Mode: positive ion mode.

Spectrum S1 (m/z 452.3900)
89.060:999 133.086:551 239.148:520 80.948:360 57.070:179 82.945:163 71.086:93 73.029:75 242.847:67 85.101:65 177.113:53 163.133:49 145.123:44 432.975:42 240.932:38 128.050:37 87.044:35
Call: By mass alone: 133.086 C6H13O3+, 89.060 C4H9O2+, 85.101 C6H13+, 73.029 C3H5O2+, 71.086 C5H11+, 57.070 C4H9+. No formula scored well. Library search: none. It comes off at 324 s.

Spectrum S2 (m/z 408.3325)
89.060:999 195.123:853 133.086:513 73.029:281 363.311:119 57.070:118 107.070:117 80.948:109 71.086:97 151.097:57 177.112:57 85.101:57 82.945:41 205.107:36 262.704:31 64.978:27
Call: [M+NH4]+ of C21H42O6; a weak lead is 2-[2-[2-(2-dodecoxyethoxy)ethoxy]ethoxy]ethyl formate, CCCCCCCCCCCCOCCOCCOCCOCCOC=O or something close to it. Likely class: Carboxylic acids and derivatives. Estimated probability 0.70. It comes off at 323 s.
Chance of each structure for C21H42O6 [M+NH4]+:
  2-[2-[2-(2-dodecoxyethoxy)ethoxy]ethoxy]ethyl formate, CCCCCCCCCCCCOCCOCCOCCOCCOC=O (0.70)
  not listed (0.30)
Peaks:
  m/z 57.070 C4H9+
  m/z 71.086 C5H11+
  m/z 73.029 C3H5O2+
  m/z 85.101 C6H13+
  m/z 107.070 C4H11O3+
  m/z 151.097 C6H15O4+
  m/z 195.123 C8H19O5+
  m/z 363.311 C20H43O5+

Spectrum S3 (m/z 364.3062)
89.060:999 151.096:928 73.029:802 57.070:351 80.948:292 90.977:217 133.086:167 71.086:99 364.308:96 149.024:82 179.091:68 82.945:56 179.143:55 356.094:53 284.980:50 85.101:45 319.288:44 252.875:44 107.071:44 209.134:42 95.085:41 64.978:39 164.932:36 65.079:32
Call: Likely 2-[2-(2-dodecoxyethoxy)ethoxy]ethyl formate, CCCCCCCCCCCCOCCOCCOCCOC=O or a close isomer (C19H38O5, [M+NH4]+). Estimated probability 0.71. It comes off at 325 s.
Chance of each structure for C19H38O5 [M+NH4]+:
  2-[2-(2-dodecoxyethoxy)ethoxy]ethyl formate, CCCCCCCCCCCCOCCOCCOCCOC=O (0.71)
  not listed (0.29)
Peaks:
  m/z 57.070 C4H9+
  m/z 71.086 C5H11+
  m/z 73.029 C3H5O2+
  m/z 85.101 C6H13+
  m/z 95.085 C7H11+
  m/z 107.071 C4H11O3+
  m/z 151.096 C6H15O4+
  m/z 179.091 C7H15O5+
  m/z 179.143 C12H19O+
  m/z 364.308 precursor

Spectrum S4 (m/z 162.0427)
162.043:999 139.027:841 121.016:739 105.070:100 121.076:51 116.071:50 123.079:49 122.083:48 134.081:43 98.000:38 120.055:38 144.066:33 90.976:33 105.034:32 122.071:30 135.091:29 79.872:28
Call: Probably not a sample metabolite as such: calcium adduct ion, CaC2H10N4O2+. Estimated probability 0.67. It comes off at 325 s.

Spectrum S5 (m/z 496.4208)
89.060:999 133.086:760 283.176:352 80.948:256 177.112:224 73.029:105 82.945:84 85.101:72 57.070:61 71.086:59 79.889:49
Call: C26H58NO7+; most likely C26H54O7 as [M+NH4]+. No structure assigned. Estimated probability 0.89. It comes off at 323 s.
Chance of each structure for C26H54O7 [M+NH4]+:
  3,6,9,12,15,18-Hexaoxadotriacontan-1-ol, CCCCCCCCCCCCCCOCCOCCOCCOCCOCCOCCO (0.30)
  CCCCCCCCCCCCC(C)OCCOCCOCCOCCOCCOCCO (in silico) (0.07)
  not listed (0.63)
Peaks:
  m/z 57.070 C4H9+
  m/z 71.086 C5H11+
  m/z 73.029 C3H5O2+
  m/z 85.101 C6H13+
  m/z 283.176 C12H27O7+

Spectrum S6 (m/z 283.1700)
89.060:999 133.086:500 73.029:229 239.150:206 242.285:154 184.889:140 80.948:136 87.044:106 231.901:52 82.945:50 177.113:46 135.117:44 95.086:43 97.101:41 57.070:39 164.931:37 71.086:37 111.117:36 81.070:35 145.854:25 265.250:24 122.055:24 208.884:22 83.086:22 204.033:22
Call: By mass alone: 133.086 C6H13O3+, 89.060 C4H9O2+, 87.044 C4H7O2+, 73.029 C3H5O2+. No formula scored well. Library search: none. It comes off at 325 s.

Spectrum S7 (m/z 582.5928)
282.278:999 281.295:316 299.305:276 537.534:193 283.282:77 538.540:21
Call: [M+NH4]+ of C36H72N2O2; a weak lead is N-[2-(hexadecanoylamino)ethyl]octadecanamide, CCCCCCCCCCCCCCCCCC(=O)NCCNC(=O)CCCCCCCCCCCCCCC or something close to it. Estimated probability 0.52. It comes off at 322 s.
Chance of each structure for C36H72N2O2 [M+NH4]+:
  N-[2-(hexadecanoylamino)ethyl]octadecanamide, CCCCCCCCCCCCCCCCCC(=O)NCCNC(=O)CCCCCCCCCCCCCCC (0.52)
  not listed (0.48)
Peaks:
  m/z 281.295 C18H37N2+
  m/z 282.278 C18H36NO+
  m/z 299.305 C18H39N2O+
  m/z 537.534 C34H69N2O2+

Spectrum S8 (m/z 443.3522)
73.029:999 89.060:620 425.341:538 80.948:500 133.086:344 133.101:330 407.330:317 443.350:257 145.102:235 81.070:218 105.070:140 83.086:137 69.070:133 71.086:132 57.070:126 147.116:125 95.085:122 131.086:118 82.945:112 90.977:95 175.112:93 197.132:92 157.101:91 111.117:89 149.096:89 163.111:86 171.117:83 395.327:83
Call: The ion is C29H47O3+. This scan alone may not settle the call. Estimated probability 0.94. It comes off at 326 s.
Chance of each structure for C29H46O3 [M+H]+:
  CC1C(=O)OC(=O)C2C1(C)CCC1C2(C)CCC2(C)C3CC(C)(C)CCC3(C)CCC12C (0.22)
  CC1(C)CCC2(C)CCC3(C)C4C(=O)CC5(C)C(O)C(=O)CCC5C4(C)CCC3(C)C2C1 (0.05)
  not listed (0.73)
Peaks:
  m/z 57.070 C4H9+
  m/z 69.070 C5H9+
  m/z 71.086 C5H11+
  m/z 73.029 C3H5O2+
  m/z 81.070 C6H9+
  m/z 83.086 C6H11+
  m/z 95.085 C7H11+
  m/z 105.070 C8H9+
  m/z 111.117 C8H15+
  m/z 131.086 C10H11+
  m/z 133.101 C10H13+
  m/z 145.102 C11H13+
  m/z 147.116 C11H15+
  m/z 149.096 C10H13O+
  m/z 157.101 C12H13+
  m/z 163.111 C11H15O+
  m/z 171.117 C13H15+
  m/z 175.112 C12H15O+
  m/z 197.132 C15H17+
  m/z 407.330 C29H43O+
  m/z 425.341 C29H45O2+
  m/z 443.350 precursor

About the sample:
Source given for the study: environmental samples
MS platform: Q Exactive
Preparation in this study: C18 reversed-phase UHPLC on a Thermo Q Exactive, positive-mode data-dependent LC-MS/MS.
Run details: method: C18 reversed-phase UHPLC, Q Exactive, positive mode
Project: EMP 500 Metabolomics
Repository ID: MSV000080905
